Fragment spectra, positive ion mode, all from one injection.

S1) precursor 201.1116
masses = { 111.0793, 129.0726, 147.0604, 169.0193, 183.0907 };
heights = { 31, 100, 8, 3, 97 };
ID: Best ion formula, uncertain: C10H17O4+. This scan alone may not settle the call. Much of the strong signal is not assigned to this ion. RT = 418 s

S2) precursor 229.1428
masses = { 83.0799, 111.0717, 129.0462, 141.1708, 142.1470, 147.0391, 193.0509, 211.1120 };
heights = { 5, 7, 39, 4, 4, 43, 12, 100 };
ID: Best ion formula, uncertain: C12H21O4+. This scan alone may not settle the call. Much of the strong signal is not assigned to this ion. RT = 421 s

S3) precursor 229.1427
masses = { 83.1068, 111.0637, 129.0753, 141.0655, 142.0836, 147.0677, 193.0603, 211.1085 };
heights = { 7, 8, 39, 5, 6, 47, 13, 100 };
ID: Composition C12H21O4+; not identified further. This scan alone may not settle the call. Much of the strong signal is not assigned to this ion. RT = 410 s

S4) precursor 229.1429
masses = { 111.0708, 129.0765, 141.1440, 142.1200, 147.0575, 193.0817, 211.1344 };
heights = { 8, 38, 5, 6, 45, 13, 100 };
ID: Best ion formula, uncertain: C12H21O4+. This scan alone may not settle the call. Confidence 0.74. RT = 418 s.
Fragment ions: m/z 211.1344 C12H19O3+ loss of H2O

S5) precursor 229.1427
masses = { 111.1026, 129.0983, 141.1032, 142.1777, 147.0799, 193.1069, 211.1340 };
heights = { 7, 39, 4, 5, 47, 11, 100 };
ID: Ion C12H21O4+, likely [M+H]+ of C12H20O4; structure open. Confidence 0.72. RT = 411 s.
Fragment ions: m/z 211.1340 C12H19O3+ loss of H2O; m/z 147.0799 C10H11O+ loss of C2H10O3

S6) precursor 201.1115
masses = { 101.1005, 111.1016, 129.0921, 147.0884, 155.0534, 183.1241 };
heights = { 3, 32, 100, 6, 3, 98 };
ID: Best ion formula, uncertain: C10H17O4+. This scan alone may not settle the call. RT = 412 s

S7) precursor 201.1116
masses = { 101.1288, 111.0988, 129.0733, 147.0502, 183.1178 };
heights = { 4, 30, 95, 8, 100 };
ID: Best ion formula, uncertain: C10H17O4+. This scan alone may not settle the call. Much of the strong signal is not assigned to this ion. RT = 420 s

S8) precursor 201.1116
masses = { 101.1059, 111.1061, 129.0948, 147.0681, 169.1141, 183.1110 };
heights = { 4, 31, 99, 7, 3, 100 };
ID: Best ion formula, uncertain: C10H17O4+. This scan alone may not settle the call. Much of the strong signal is not assigned to this ion. RT = 422 s

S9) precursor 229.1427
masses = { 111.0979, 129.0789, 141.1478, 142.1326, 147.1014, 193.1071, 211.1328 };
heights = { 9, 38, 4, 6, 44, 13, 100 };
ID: Best ion formula, uncertain: C12H21O4+. This scan alone may not settle the call. Confidence 0.84. RT = 412 s.
Fragment ions: m/z 211.1328 C12H19O3+ loss of H2O; m/z 147.1014 C7H15O3+ loss of C5H6O

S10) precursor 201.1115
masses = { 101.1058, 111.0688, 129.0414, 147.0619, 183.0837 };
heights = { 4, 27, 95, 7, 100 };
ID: Best ion formula, uncertain: C10H17O4+. This scan alone may not settle the call. Much of the strong signal is not assigned to this ion. RT = 425 s

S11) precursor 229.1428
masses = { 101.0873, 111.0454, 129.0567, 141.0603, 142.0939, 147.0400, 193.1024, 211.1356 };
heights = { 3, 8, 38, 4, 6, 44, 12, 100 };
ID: Best ion formula, uncertain: C12H21O4+. This scan alone may not settle the call. RT = 427 s

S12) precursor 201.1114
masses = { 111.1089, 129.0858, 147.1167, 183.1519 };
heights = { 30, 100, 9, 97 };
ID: Best ion formula, uncertain: C10H17O4+. This scan alone may not settle the call. Much of the strong signal is not assigned to this ion. RT = 413 s

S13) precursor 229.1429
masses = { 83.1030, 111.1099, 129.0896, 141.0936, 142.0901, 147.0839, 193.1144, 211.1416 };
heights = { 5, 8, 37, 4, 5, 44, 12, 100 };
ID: Ion C12H21O4+, likely [M+H]+ of C12H20O4; structure open. Much of the strong signal is not assigned to this ion. RT = 419 s

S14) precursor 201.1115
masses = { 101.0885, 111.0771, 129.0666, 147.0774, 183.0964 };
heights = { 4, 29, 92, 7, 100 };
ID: Best ion formula, uncertain: C10H17O4+. This scan alone may not settle the call. Much of the strong signal is not assigned to this ion. RT = 411 s

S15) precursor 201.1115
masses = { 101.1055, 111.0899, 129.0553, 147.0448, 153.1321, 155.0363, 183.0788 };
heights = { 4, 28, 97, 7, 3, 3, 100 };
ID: Best ion formula, uncertain: C10H17O4+. This scan alone may not settle the call. Much of the strong signal is not assigned to this ion. RT = 421 s

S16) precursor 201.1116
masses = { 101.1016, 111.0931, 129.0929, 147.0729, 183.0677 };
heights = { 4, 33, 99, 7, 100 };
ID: Best ion formula, uncertain: C10H17O4+. This scan alone may not settle the call. Much of the strong signal is not assigned to this ion. RT = 423 s

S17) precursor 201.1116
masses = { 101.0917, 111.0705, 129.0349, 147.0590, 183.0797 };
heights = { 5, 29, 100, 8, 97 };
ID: Best ion formula, uncertain: C10H17O4+. This scan alone may not settle the call. Much of the strong signal is not assigned to this ion. RT = 417 s

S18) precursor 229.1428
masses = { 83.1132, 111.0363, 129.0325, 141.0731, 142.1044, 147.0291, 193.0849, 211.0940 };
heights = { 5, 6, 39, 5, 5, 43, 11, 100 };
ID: Best ion formula, uncertain: C12H21O4+. This scan alone may not settle the call. Much of the strong signal is not assigned to this ion. RT = 422 s

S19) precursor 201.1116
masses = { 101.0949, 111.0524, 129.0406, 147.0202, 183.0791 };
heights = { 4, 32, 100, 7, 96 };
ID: Best ion formula, uncertain: C10H17O4+. This scan alone may not settle the call. Much of the strong signal is not assigned to this ion. RT = 426 s

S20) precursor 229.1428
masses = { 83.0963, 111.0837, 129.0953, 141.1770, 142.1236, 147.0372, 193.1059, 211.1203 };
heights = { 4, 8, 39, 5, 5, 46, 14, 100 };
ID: Best ion formula, uncertain: C12H21O4+. This scan alone may not settle the call. Much of the strong signal is not assigned to this ion. RT = 423 s

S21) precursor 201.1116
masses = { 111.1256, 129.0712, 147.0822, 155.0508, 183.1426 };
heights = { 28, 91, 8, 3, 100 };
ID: Best ion formula, uncertain: C10H17O4+. This scan alone may not settle the call. Much of the strong signal is not assigned to this ion. RT = 416 s

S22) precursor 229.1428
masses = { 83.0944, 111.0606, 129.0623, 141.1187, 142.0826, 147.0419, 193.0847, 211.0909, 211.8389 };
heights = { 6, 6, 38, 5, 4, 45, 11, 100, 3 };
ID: Best ion formula, uncertain: C12H21O4+. This scan alone may not settle the call. Much of the strong signal is not assigned to this ion. RT = 425 s

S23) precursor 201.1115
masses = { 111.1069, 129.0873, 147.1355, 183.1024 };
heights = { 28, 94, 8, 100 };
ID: Best ion formula, uncertain: C10H17O4+. This scan alone may not settle the call. Much of the strong signal is not assigned to this ion. RT = 410 s

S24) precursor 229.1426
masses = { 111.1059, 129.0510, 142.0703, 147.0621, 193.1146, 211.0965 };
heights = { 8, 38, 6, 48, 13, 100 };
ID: Composition C12H21O4+; not identified further. This scan alone may not settle the call. Much of the strong signal is not assigned to this ion. RT = 413 s

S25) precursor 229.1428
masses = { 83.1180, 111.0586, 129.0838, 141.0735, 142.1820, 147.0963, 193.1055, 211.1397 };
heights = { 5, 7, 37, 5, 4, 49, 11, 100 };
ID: Best ion formula, uncertain: C12H21O4+. This scan alone may not settle the call. Much of the strong signal is not assigned to this ion. RT = 414 s

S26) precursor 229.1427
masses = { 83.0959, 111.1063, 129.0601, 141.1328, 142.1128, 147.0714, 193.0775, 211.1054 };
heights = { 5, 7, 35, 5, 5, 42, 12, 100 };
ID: Best ion formula, uncertain: C12H21O4+. This scan alone may not settle the call. Much of the strong signal is not assigned to this ion. RT = 424 s

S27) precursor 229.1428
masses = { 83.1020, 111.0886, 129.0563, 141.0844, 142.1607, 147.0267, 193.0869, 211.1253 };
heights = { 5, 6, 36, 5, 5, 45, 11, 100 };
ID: Best ion formula, uncertain: C12H21O4+. This scan alone may not settle the call. Much of the strong signal is not assigned to this ion. RT = 417 s

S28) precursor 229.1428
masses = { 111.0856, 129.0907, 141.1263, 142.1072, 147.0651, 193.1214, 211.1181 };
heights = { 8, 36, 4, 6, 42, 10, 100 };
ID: Best ion formula, uncertain: C12H21O4+. This scan alone may not settle the call. Much of the strong signal is not assigned to this ion. RT = 416 s

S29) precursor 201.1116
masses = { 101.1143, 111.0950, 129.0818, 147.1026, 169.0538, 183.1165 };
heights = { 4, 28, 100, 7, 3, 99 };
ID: Best ion formula, uncertain: C10H17O4+. This scan alone may not settle the call. Much of the strong signal is not assigned to this ion. RT = 415 s

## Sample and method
Sample origin: Homo sapiens
Mass spectrometer: LTQ Orbitrap Velos (Thermo Scientific)
Sample metadata: material: maternal plasma
Dataset: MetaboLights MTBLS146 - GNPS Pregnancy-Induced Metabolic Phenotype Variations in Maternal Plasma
Tags: Homo sapiens
MassIVE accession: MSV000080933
